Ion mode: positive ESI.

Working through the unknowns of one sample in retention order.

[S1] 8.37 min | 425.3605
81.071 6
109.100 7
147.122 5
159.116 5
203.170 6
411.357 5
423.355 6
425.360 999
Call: Ion formula C24H50NaO4+; adduct and structure open. This ion alone may not settle the call.

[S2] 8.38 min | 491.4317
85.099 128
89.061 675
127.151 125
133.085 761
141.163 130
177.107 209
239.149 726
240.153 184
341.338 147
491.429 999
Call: C28H59O6+; most likely C28H58O6 as [M+H]+. No structure assigned.

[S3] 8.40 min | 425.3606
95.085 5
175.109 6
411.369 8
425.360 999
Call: C24H50NaO4+; most likely C24H50O4 as [M+Na]+. No structure assigned. This ion alone may not settle the call. Estimated probability 0.77.
Peak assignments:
95.085 C7H11+
425.360 C24H50NaO4+ (precursor)

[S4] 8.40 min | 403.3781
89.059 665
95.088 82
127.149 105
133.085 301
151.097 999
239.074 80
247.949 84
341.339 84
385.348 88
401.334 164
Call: C24H51O4+; most likely C24H50O4 as [M+H]+. No structure assigned. A better scan would help confirm this. Estimated probability 0.86.
Ranked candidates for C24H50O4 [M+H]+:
2-[2-(2-octadecoxyethoxy)ethoxy]ethanol, CCCCCCCCCCCCCCCCCCOCCOCCOCCO (0.35)
not listed (0.65)
Peak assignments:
151.097 C6H15O4+

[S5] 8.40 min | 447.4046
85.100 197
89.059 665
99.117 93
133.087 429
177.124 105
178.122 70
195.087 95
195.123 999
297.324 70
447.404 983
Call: C26H55O5+; most likely C26H54O5 as [M+H]+. No structure assigned. Estimated probability 0.88.
Ranked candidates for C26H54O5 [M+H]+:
2-[2-[2-(2-octadecoxyethoxy)ethoxy]ethoxy]ethanol, CCCCCCCCCCCCCCCCCCOCCOCCOCCOCCO (0.49)
not listed (0.51)
Peak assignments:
85.100 C6H13+
99.117 C7H15+
195.123 C8H19O5+
447.404 C26H55O5+ (precursor)

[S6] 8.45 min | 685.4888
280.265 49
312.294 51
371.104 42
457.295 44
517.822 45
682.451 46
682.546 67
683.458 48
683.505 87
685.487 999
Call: Best ion formula, uncertain: C38H69O10+. A better scan would help confirm this.

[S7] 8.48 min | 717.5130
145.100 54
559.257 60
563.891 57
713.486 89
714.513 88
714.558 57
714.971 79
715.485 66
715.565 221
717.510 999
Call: Small ions: 145.100 C11H13+.

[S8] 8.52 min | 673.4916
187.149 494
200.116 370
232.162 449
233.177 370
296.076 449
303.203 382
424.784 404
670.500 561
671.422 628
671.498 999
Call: Unassigned.

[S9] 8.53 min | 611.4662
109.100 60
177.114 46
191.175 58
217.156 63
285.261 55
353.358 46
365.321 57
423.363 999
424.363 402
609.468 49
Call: C39H63O5+; most likely C39H62O5 as [M+H]+. No structure assigned. Likely class: Prenol lipids. A better scan would help confirm this. Estimated probability 0.81.
Peak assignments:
365.321 C27H41+
423.363 C30H47O+

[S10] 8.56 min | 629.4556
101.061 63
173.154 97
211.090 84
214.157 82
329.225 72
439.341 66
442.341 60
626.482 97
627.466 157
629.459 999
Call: Small ions: 173.154 C10H21O2+.

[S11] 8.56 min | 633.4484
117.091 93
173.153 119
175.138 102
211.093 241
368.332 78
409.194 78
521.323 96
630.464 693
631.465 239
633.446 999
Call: Best ion formula, uncertain: C39H62NaO5+. This ion alone may not settle the call.

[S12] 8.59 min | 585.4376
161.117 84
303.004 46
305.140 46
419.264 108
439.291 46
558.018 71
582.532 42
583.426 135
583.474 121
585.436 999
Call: Small ions: 161.117 C8H17O3+.

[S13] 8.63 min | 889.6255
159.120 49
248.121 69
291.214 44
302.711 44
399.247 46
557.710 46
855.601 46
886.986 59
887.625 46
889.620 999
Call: Best ion formula, uncertain: C46H90NaO14+. A better scan would help confirm this.

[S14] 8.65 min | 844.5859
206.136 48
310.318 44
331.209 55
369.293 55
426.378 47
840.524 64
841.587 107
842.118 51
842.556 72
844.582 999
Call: Best ion formula, uncertain: C47H84NNaO8P+. This ion alone may not settle the call.

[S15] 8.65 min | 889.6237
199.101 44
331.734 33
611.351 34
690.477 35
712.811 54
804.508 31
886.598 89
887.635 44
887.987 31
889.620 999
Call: Best ion formula, uncertain: C46H90NaO14+. A better scan would help confirm this.

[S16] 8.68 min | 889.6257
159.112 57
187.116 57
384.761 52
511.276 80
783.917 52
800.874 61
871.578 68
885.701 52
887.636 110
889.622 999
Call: Best ion formula, uncertain: C46H90NaO14+. A better scan would help confirm this.

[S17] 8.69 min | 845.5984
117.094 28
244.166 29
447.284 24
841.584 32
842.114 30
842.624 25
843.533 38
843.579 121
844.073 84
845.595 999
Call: Best ion formula, uncertain: C44H86NaO13+. A better scan would help confirm this.

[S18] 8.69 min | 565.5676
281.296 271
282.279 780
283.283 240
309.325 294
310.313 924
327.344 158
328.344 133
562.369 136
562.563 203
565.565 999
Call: Best ion formula, uncertain: C36H73N2O2+.

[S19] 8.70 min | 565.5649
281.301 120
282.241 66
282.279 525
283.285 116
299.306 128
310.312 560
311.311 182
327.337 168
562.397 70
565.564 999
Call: Ion formula C36H73N2O2+; adduct and structure open. A better scan would help confirm this.

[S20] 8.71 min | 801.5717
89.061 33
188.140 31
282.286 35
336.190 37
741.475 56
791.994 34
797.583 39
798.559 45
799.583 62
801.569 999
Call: Best ion formula, uncertain: C42H82NaO12+. A better scan would help confirm this.

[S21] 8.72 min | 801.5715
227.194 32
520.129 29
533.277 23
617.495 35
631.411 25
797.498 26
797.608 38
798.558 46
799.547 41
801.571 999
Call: Best ion formula, uncertain: C42H82NaO12+. A better scan would help confirm this.

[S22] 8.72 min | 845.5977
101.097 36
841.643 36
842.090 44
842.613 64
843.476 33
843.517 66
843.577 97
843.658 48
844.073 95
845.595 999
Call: Best ion formula, uncertain: C44H86NaO13+. A better scan would help confirm this.

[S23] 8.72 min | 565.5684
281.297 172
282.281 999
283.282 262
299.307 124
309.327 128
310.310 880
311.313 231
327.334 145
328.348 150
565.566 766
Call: Ion formula C36H73N2O2+; adduct and structure open. A better scan would help confirm this.

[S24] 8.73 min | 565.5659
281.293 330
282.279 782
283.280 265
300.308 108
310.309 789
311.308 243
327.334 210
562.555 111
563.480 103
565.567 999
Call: C36H73N2O2+; most likely C36H72N2O2 as [M+H]+. No structure assigned. Estimated probability 0.76.
Ranked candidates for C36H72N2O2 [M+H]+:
N-[2-(hexadecanoylamino)ethyl]octadecanamide, CCCCCCCCCCCCCCCCCC(=O)NCCNC(=O)CCCCCCCCCCCCCCC (0.37)
N-[4-(hexadecanoylamino)butyl]hexadecanamide, CCCCCCCCCCCCCCCC(=O)NCCCCNC(=O)CCCCCCCCCCCCCCC (0.16)
not listed (0.47)
Peak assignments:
281.293 C18H37N2+
282.279 C18H36NO+
310.309 C20H40NO+
565.567 C36H73N2O2+ (precursor)

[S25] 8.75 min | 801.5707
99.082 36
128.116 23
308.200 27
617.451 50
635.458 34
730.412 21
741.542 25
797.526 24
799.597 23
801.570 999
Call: Best ion formula, uncertain: C42H82NaO12+. A better scan would help confirm this.

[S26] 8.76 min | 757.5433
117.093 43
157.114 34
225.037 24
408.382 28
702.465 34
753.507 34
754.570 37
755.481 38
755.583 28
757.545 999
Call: Best ion formula, uncertain: C40H78NaO11+. This ion alone may not settle the call.

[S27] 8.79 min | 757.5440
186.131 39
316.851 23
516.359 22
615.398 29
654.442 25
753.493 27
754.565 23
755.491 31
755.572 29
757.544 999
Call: Best ion formula, uncertain: C40H78NaO11+. This ion alone may not settle the call.

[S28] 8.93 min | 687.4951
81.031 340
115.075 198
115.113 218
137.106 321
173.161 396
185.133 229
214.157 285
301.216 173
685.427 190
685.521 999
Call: Small ions: 137.106 C8H13N2+, 115.075 C6H11O2+.

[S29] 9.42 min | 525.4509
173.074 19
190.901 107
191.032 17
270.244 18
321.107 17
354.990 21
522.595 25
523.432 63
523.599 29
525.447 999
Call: Best ion formula, uncertain: C30H62NaO5+. This ion alone may not settle the call.

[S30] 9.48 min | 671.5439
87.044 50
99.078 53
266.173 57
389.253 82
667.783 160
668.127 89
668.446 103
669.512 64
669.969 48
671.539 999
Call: Small ions: 87.044 C4H7O2+.
